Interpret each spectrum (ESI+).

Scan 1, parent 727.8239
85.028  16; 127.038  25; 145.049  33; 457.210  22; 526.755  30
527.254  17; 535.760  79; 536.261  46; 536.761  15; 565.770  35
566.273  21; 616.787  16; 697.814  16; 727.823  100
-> Precursor loses CH2O to 697.814, C6H10O5 to 565.770. Low-mass fragments fit 85.028 C4H5O2+. It comes off at 4.1 min.

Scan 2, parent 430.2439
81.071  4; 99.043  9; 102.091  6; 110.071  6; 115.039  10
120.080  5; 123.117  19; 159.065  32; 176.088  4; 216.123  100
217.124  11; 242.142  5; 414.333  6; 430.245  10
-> Likely COC(=O)CCC(=O)OCCN1C(C)(C)CC(OC(=O)CCC(=O)OC)CC1(C)C (C21H35NO8, [M+H]+). Class: Carboxylic acids and derivatives. Confidence 0.77. It comes off at 4.1 min.
Peaks:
- m/z 430.245 C21H36NO8+ (precursor)
- m/z 216.123 C10H18NO4+
- m/z 159.065 C7H11O4+ (piece *CCOC(=O)CCC(=O)OC)
- m/z 123.117 C9H15+
- m/z 120.080 C8H10N+
- m/z 115.039 C5H7O3+ (piece *C(=O)CCC(=O)OC)
- m/z 102.091 C5H12NO+
- m/z 99.043 C5H7O2+
- m/z 81.071 C6H9+
Candidates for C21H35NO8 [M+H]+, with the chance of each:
- COC(=O)CCC(=O)OCCN1C(C)(C)CC(OC(=O)CCC(=O)OC)CC1(C)C: 77%
- something else: 23%

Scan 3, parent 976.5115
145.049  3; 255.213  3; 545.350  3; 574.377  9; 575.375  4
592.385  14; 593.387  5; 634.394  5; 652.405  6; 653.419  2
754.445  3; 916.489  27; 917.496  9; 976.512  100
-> Precursor loses C2H4O2 to 916.489, C12H20O10 to 652.405. It comes off at 4.1 min.

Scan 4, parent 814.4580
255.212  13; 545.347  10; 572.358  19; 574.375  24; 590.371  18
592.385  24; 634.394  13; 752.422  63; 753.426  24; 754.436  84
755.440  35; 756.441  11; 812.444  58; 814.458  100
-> Precursor loses C2H4O2 to 754.436, C6H12O6 to 634.394. It comes off at 4.1 min.

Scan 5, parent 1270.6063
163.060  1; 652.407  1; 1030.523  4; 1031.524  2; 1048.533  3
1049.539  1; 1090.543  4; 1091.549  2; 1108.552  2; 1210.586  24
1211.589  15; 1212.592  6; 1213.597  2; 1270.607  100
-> Ion C58H96NO29+, likely [M+H]+ of C58H95NO29; structure open. Class: Steroids and steroid derivatives. Confidence 0.89. It comes off at 4.1 min.
Peaks:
- m/z 1270.607 C58H96NO29+ (precursor)
- m/z 1211.589 C56H93NO27+•
- m/z 1210.586 C56H92NO27+ loss of C2H4O2
- m/z 1108.552 C52H86NO24+
- m/z 1091.549 C49H87O26+
- m/z 1090.543 C52H84NO23+
- m/z 1031.524 C47H83O24+
- m/z 163.060 C6H11O5+
Candidates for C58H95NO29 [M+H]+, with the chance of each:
- Esculeoside A, CC(=O)OC1CC(COC2OC(CO)C(O)C(O)C2O)CNC12OC1CC3C4CCC5CC(OC6OC(CO)C(OC7OC(CO)C(O)C(OC8OCC(O)C(O)C8O)C7OC7OC(CO)C(O)C(O)C7O)C(O)C6O)CCC5(C)C4CCC3(C)C1C2C: 47%
- CC(=O)OC1C(OC2OC(CO)C(O)C(O)C2O)C(C)CNC12OC1CC3C4CCC5CC(OC6OC(CO)C(OC7OC(CO)C(O)C(OC8OCC(O)C(O)C8O)C7OC7OC(CO)C(O)C(O)C7O)C(O)C6O)CCC5(C)C4CCC3(C)C1C2C: 9%
- CC(=O)OC1CC(COC2OC(CO)C(O)C(O)C2O)CNC12OC1CC3C4CCC5CC(OC6OC(CO)C(OC7OC(CO)C(OC8OCC(O)C(O)C8O)C(O)C7OC7OC(CO)C(O)C(O)C7O)C(O)C6O)CCC5(C)C4CCC3(C)C1C2C: 9%
- CC(=O)OC1CC(COC2OC(CO)C(O)C(O)C2O)CNC12OC1CC3C4CCC5CC(OC6OC(CO)C(OC7OC(CO)C(O)C(O)C7OC7OC(CO)C(O)C(OC8OCC(O)C(O)C8O)C7O)C(O)C6O)CCC5(C)C4CCC3(C)C1C2C: 6%
- something else: 29%

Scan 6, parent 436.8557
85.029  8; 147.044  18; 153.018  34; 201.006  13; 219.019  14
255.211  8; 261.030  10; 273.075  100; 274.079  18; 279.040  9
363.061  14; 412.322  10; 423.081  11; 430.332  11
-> Low-mass fragments fit 85.029 C4H5O2+. It comes off at 4.2 min.

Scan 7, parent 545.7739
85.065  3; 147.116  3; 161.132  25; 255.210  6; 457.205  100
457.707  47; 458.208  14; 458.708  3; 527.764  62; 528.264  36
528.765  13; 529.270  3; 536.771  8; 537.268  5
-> Precursor loses H2O to 527.764. Low-mass fragments fit 161.132 C12H17+. It comes off at 4.2 min.

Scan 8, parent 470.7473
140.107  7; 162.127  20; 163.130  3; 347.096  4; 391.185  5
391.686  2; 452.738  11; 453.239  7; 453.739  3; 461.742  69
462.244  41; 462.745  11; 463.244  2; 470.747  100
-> Low-mass fragments fit 162.127 C11H16N+, 140.107 C8H14NO+. It comes off at 4.2 min.

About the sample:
Source given for the study: food metagenome
Acquired on: maXis
Sample: method: C18 RP-UHPLC, Bruker maXis Impact Q-TOF, positive mode LC-MS/MS; material: food and beverage; extract: ethanol
Dataset: Global Foodomics dataset 3500
MassIVE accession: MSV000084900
